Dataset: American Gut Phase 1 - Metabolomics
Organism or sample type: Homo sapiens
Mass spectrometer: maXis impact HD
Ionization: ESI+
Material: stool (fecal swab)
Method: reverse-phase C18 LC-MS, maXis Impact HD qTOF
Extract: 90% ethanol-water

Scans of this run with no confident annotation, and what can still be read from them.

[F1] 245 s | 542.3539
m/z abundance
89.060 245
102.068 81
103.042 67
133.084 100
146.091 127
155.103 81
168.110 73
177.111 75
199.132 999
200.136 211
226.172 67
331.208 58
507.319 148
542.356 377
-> Ion formula probably C25H52NO11+. This scan alone may not settle the call. Confidence 0.80.
Fragment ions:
- m/z 89.060 C4H9O2+
- m/z 199.132 C11H19O3+
- m/z 542.356 precursor

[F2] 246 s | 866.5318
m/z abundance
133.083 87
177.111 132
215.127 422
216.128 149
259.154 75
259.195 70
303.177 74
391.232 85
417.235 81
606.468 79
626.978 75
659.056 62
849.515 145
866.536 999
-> The ion is C39H80NO19+. This scan alone may not settle the call.

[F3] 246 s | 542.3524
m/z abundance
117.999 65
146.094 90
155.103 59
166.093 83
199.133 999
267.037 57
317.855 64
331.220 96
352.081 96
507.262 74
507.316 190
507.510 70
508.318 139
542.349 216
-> Ion formula probably C25H52NO11+. This scan alone may not settle the call. Confidence 0.79.
Fragment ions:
- m/z 199.133 C11H19O3+
- m/z 507.316 C25H47O10+ loss of H2O + NH3
- m/z 542.349 precursor

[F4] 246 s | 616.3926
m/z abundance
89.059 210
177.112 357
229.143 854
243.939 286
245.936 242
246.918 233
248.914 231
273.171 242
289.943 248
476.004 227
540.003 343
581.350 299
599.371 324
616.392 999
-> Ion formula probably C28H58NO13+. This scan alone may not settle the call. Much of the strong signal is not assigned to this ion.

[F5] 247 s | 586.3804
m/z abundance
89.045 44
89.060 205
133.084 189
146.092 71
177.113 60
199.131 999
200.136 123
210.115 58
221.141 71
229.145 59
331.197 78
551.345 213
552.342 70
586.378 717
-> Likely formula C27H52O12 ([M+NH4]+, ion C27H56NO12+). This scan alone may not settle the call. Confidence 0.75.
Fragment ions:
- m/z 89.060 C4H9O2+
- m/z 199.131 C11H19O3+
- m/z 586.378 precursor

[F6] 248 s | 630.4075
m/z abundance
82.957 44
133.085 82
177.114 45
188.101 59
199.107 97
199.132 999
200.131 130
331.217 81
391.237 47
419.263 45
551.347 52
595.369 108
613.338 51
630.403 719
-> Likely formula C29H56O13 ([M+NH4]+, ion C29H60NO13+). This scan alone may not settle the call. Confidence 0.78.
Fragment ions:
- m/z 133.085 C6H13O3+
- m/z 199.132 C11H19O3+
- m/z 595.369 C29H55O12+ loss of H2O + NH3
- m/z 630.403 precursor

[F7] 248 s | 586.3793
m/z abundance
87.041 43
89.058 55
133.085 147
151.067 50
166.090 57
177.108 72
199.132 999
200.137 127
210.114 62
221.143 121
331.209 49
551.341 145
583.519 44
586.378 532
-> Likely formula C27H52O12 ([M+NH4]+, ion C27H56NO12+). This scan alone may not settle the call. Confidence 0.75.
Fragment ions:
- m/z 199.132 C11H19O3+
- m/z 551.341 C27H51O11+ loss of H2O + NH3
- m/z 586.378 precursor

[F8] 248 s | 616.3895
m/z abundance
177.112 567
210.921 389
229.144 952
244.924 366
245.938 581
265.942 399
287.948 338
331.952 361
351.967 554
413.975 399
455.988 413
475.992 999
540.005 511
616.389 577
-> Ion formula probably C28H58NO13+. This scan alone may not settle the call. Much of the strong signal is not assigned to this ion.

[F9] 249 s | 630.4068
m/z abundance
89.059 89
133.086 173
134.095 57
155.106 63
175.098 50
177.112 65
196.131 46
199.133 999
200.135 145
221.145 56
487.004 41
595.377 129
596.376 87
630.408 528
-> Likely formula C29H56O13 ([M+NH4]+, ion C29H60NO13+). Confidence 0.79.
Fragment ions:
- m/z 89.059 C4H9O2+
- m/z 133.086 C6H13O3+
- m/z 155.106 C9H15O2+
- m/z 199.133 C11H19O3+
- m/z 630.408 precursor

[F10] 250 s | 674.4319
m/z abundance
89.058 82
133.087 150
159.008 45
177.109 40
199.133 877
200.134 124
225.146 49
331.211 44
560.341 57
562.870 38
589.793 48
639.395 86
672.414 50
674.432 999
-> Likely formula C31H60O14 ([M+NH4]+, ion C31H64NO14+). This scan alone may not settle the call. Confidence 0.71.
Fragment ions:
- m/z 199.133 C11H19O3+
- m/z 331.211 C17H31O6+
- m/z 560.341 C28H50NO10+
- m/z 639.395 C31H59O13+ loss of H2O + NH3
- m/z 674.432 precursor

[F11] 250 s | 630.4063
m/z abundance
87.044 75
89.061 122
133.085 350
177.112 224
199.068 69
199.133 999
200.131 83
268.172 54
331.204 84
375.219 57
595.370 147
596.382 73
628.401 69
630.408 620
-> Likely formula C29H56O13 ([M+NH4]+, ion C29H60NO13+). Confidence 0.77.
Fragment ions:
- m/z 87.044 C4H7O2+
- m/z 89.061 C4H9O2+
- m/z 133.085 C6H13O3+
- m/z 199.133 C11H19O3+
- m/z 331.204 C24H27O+
- m/z 595.370 C29H55O12+ loss of H2O + NH3

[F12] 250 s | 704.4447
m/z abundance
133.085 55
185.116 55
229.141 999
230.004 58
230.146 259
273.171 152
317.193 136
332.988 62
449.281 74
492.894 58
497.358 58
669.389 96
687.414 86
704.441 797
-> Ion formula probably C32H66NO15+. This scan alone may not settle the call.

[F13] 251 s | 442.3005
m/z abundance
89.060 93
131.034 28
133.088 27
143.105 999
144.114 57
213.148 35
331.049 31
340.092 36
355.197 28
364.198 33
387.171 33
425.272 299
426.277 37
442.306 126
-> Mass differences fit NH3 to 425.272. Small ions: 89.060 C4H9O2+. No formula scored well. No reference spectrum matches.

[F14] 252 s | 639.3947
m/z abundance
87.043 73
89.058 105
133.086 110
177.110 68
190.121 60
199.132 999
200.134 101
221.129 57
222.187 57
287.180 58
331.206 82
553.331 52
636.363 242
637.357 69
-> Small ions: 133.086 C6H13O3+, 87.043 C4H7O2+. No formula scored well. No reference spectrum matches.

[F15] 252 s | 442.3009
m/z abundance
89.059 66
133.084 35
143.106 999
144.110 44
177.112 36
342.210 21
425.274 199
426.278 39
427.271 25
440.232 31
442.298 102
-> [M+NH4]+ of C20H40O9, probably CCCCCC(=O)OCCOCCOCCOCCOCCOCCOCCO. Class: Fatty Acyls. Confidence 0.73.
Structure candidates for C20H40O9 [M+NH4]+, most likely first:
- CCCCCC(=O)OCCOCCOCCOCCOCCOCCOCCO 0.73
- other 0.27
Fragment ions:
- m/z 89.059 C4H9O2+ (*CCOCCO)
- m/z 143.106 C8H15O2+ (*CCOC(=O)CCCCC)
- m/z 425.274 C20H41O9+ loss of NH3
- m/z 442.298 precursor

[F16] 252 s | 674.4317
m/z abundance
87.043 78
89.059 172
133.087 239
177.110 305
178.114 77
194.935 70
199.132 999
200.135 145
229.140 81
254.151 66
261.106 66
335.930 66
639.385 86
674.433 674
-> Likely formula C31H60O14 ([M+NH4]+, ion C31H64NO14+). This scan alone may not settle the call. Confidence 0.71.
Fragment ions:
- m/z 89.059 C4H9O2+
- m/z 133.087 C6H13O3+
- m/z 199.132 C11H19O3+
- m/z 674.433 precursor

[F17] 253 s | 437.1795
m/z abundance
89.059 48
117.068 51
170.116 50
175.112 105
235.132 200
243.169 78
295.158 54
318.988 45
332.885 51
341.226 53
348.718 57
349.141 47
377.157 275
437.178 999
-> Ion formula probably C20H30NaO9+. This scan alone may not settle the call.

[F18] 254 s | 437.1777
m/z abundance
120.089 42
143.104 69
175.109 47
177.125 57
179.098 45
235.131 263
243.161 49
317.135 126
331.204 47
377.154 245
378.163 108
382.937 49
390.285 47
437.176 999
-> The ion is C20H30NaO9+. This scan alone may not settle the call. Confidence 0.92.
Fragment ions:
- m/z 175.109 C10H16NaO+
- m/z 317.135 C16H22NaO5+
- m/z 377.154 C18H26NaO7+ loss of C2H4O2
- m/z 378.163 C18H27NaO7+•
- m/z 437.176 precursor

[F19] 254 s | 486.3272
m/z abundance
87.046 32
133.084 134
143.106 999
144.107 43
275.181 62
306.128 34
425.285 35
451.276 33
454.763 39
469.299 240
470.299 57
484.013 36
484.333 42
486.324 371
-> Ion formula probably C22H48NO10+. Another ion of the same compound would help confirm this. Confidence 0.86.
Fragment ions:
- m/z 143.106 C8H15O2+
- m/z 469.299 C22H45O10+ loss of NH3
- m/z 486.324 precursor

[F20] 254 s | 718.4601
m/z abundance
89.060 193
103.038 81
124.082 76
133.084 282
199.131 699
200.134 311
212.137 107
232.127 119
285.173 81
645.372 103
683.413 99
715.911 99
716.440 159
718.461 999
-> Ion formula probably C33H68NO15+. This scan alone may not settle the call.

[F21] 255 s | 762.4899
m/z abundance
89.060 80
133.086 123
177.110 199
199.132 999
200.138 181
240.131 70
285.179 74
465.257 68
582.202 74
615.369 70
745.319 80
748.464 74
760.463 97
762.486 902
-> Small ions: 89.060 C4H9O2+. No formula scored well. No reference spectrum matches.

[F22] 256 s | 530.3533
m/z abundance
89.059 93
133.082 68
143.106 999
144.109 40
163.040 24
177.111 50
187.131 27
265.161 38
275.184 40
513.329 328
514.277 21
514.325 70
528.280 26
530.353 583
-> Ion formula probably C24H52NO11+. This scan alone may not settle the call. Confidence 0.88.
Fragment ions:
- m/z 89.059 C4H9O2+
- m/z 143.106 C8H15O2+
- m/z 275.184 C14H27O5+
- m/z 530.353 precursor

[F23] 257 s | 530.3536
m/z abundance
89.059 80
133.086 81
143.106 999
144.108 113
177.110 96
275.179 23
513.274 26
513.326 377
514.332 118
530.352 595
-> [M+NH4]+ of C24H48O11, probably CCCCCC(=O)OCCOCCOCCOCCOCCOCCOCCOCCOCCO. Class: Fatty Acyls. Confidence 0.72.
Structure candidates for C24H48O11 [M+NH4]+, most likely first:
- CCCCCC(=O)OCCOCCOCCOCCOCCOCCOCCOCCOCCO 0.72
- other 0.28
Fragment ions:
- m/z 89.059 C4H9O2+ (*CCOCCO)
- m/z 133.086 C6H13O3+ (*CCOCCOCCO)
- m/z 143.106 C8H15O2+ (*CCOC(=O)CCCCC)
- m/z 513.326 C24H49O11+ loss of NH3
- m/z 530.352 precursor

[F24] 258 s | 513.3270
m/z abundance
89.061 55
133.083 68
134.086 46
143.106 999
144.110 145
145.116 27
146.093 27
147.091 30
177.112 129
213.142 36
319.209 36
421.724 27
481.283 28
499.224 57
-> Likely formula C24H48O11 ([M+H]+, ion C24H49O11+). Confidence 0.74.
Fragment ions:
- m/z 143.106 C8H15O2+

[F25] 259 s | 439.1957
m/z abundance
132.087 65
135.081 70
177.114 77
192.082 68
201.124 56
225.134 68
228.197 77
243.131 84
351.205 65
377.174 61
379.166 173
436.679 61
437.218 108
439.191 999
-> Ion formula probably C20H32NaO9+. This scan alone may not settle the call.

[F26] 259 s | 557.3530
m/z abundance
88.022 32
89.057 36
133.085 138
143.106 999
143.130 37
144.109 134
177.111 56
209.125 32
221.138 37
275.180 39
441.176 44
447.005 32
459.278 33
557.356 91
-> The ion is C26H53O12+. This scan alone may not settle the call. Confidence 0.96.
Fragment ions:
- m/z 133.085 C6H13O3+
- m/z 143.106 C8H15O2+
- m/z 557.356 precursor

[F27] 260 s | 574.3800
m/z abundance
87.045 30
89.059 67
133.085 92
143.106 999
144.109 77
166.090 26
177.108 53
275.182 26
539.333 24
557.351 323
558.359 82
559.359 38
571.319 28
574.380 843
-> [M+NH4]+ of C26H52O12; best candidate, uncertain: CCCCCC(=O)OCCOCCOCCOCCOCCOCCOCCOCCOCCOCCO. Class: Fatty Acyls. Confidence 0.69.
Structure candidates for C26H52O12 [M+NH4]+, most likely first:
- CCCCCC(=O)OCCOCCOCCOCCOCCOCCOCCOCCOCCOCCO 0.69
- CCC(C)(C)C(=O)OCCOCCOCCOCCOCCOCCOCCOCCOCCOCCO 0.04
- other 0.27
Fragment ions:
- m/z 89.059 C4H9O2+
- m/z 133.085 C6H13O3+
- m/z 143.106 C8H15O2+
- m/z 557.351 C26H53O12+ loss of NH3
- m/z 574.380 precursor

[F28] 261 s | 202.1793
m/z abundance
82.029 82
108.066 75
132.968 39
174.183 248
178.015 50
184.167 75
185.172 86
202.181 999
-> Ion formula probably C11H24NO2+.

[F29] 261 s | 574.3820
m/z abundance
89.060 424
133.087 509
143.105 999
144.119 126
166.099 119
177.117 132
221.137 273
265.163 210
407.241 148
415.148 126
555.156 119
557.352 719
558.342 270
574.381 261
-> [M+NH4]+ of C26H52O12; best candidate, uncertain: CCCCCC(=O)OCCOCCOCCOCCOCCOCCOCCOCCOCCOCCO. Class: Fatty Acyls. This scan alone may not settle the call. Confidence 0.65.
Structure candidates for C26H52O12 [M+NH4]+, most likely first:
- CCCCCC(=O)OCCOCCOCCOCCOCCOCCOCCOCCOCCOCCO 0.65
- CCC(C)(C)C(=O)OCCOCCOCCOCCOCCOCCOCCOCCOCCOCCO 0.03
- other 0.32
Fragment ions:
- m/z 89.060 C4H9O2+
- m/z 143.105 C8H15O2+
- m/z 166.099 C10H14O2+•
- m/z 221.137 C10H21O5+
- m/z 265.163 C12H25O6+
- m/z 557.352 C26H53O12+ loss of NH3
- m/z 574.381 precursor
